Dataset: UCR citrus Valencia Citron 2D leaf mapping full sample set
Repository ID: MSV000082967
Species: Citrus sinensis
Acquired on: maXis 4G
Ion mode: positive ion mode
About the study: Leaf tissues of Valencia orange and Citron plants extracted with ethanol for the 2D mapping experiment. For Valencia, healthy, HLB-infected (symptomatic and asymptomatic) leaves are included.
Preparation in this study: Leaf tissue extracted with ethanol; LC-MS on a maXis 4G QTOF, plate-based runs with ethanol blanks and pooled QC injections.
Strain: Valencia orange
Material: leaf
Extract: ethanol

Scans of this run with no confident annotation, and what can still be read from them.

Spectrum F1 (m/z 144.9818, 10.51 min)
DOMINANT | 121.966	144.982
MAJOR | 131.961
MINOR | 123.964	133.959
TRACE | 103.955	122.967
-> Reads as inorganic or metal-containing ion.

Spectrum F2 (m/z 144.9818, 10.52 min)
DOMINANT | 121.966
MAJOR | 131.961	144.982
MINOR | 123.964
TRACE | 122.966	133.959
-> Reads as inorganic or metal-containing ion.

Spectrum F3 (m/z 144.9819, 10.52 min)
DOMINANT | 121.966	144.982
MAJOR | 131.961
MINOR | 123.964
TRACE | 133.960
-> Reads as inorganic or metal-containing ion.

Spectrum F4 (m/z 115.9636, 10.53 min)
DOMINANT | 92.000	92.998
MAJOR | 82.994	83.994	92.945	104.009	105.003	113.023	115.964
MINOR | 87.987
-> Reads as inorganic or metal-containing ion. A better scan would help confirm this.

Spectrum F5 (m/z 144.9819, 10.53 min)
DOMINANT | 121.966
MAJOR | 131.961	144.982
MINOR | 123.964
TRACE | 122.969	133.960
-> Reads as inorganic or metal-containing ion.

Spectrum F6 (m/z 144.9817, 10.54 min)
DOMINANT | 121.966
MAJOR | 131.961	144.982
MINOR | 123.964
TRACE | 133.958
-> Reads as inorganic or metal-containing ion.

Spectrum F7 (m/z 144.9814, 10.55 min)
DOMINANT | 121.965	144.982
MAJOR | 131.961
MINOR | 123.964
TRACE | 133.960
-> Reads as inorganic or metal-containing ion.

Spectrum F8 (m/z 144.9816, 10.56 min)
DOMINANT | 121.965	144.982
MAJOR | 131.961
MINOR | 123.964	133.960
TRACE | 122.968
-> Reads as inorganic or metal-containing ion.

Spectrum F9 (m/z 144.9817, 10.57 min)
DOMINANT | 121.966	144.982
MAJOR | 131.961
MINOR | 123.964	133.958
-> Reads as inorganic or metal-containing ion.

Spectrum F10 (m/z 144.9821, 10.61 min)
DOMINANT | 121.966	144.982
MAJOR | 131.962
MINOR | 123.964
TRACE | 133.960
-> Reads as inorganic or metal-containing ion.

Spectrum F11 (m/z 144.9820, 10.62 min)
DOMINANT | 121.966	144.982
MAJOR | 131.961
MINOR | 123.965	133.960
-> Reads as inorganic or metal-containing ion.

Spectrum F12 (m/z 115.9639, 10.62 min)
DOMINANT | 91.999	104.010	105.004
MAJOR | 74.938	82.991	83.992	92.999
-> Reads as inorganic or metal-containing ion. A better scan would help confirm this.

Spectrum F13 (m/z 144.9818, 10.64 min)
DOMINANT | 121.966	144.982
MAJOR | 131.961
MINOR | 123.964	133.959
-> Reads as inorganic or metal-containing ion.

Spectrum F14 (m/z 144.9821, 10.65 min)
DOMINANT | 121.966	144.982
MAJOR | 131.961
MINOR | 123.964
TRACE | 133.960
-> Reads as inorganic or metal-containing ion.

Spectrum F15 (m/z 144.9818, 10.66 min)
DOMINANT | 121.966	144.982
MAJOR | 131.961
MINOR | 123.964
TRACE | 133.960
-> Reads as inorganic or metal-containing ion.

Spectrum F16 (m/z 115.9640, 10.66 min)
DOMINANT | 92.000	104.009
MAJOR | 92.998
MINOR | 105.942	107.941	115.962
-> Reads as inorganic or metal-containing ion. A better scan would help confirm this.

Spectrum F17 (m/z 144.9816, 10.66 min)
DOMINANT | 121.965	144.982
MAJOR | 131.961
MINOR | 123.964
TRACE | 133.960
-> Reads as inorganic or metal-containing ion.

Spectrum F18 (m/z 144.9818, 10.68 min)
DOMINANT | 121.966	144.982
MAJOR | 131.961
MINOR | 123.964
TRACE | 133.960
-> Reads as inorganic or metal-containing ion.

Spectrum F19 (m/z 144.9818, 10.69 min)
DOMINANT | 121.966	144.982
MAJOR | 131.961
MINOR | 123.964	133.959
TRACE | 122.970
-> Reads as inorganic or metal-containing ion.

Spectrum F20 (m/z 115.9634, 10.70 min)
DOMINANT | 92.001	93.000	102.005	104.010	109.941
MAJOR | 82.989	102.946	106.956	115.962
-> Reads as inorganic or metal-containing ion. A better scan would help confirm this.

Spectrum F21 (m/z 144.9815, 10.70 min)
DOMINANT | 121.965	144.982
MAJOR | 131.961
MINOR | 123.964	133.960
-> Reads as inorganic or metal-containing ion.

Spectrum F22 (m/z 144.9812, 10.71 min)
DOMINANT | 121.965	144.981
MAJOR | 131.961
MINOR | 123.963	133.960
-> Reads as inorganic or metal-containing ion.

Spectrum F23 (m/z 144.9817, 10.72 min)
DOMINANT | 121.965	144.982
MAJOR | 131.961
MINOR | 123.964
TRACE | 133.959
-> Reads as inorganic or metal-containing ion.

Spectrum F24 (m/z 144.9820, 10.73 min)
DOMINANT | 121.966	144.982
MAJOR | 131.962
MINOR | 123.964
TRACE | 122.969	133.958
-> Reads as inorganic or metal-containing ion.

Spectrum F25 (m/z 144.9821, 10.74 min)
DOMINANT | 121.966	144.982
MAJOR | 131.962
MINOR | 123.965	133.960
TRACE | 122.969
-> Reads as inorganic or metal-containing ion.

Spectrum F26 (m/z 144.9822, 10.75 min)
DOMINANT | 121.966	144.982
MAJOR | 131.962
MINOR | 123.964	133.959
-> Reads as inorganic or metal-containing ion.

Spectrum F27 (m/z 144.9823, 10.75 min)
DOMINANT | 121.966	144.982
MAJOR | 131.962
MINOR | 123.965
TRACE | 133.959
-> Reads as inorganic or metal-containing ion.

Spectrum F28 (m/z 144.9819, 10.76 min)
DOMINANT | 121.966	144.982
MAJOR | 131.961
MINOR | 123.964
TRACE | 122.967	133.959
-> Reads as inorganic or metal-containing ion.

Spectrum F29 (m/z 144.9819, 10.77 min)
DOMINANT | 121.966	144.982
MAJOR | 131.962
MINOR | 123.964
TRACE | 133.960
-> Reads as inorganic or metal-containing ion.
